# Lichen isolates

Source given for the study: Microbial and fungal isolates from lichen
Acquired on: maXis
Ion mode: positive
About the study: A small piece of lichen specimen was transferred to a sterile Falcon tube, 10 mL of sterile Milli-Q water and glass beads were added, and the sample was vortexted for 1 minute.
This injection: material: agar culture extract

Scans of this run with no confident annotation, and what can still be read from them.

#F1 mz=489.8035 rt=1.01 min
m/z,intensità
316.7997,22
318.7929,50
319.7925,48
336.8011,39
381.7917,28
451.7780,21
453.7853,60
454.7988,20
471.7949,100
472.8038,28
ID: Reads as inorganic or metal-containing ion. Estimated probability 0.65.

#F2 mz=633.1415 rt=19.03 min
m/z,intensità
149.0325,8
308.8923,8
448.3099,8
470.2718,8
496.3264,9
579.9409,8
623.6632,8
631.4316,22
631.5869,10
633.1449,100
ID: Best ion formula, uncertain: C27H30NaO16+. This scan alone may not settle the call.

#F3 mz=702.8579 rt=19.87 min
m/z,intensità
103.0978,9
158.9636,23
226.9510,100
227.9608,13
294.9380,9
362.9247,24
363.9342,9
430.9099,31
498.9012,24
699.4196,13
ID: Probably not a sample metabolite as such: salt cluster ion, C10H6O16F6Na9+. Estimated probability 0.91.

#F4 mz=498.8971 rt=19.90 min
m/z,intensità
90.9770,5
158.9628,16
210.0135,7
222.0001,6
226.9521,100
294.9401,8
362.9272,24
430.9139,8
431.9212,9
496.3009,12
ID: Reads as inorganic or metal-containing ion. Estimated probability 0.80.

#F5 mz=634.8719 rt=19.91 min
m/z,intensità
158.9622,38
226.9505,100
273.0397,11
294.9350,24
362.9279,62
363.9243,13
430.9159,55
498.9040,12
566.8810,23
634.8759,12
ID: Reads as inorganic or metal-containing ion. Estimated probability 0.80.

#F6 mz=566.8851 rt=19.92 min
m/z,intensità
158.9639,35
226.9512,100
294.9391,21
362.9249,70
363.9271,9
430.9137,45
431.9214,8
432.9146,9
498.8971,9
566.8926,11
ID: Reads as inorganic or metal-containing ion. Estimated probability 0.80.

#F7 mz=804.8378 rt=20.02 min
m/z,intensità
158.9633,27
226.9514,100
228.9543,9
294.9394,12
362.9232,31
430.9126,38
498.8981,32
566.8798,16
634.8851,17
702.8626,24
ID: Probably not a sample metabolite as such: salt cluster ion, C11H9O19F6Na9K+. Estimated probability 0.75.
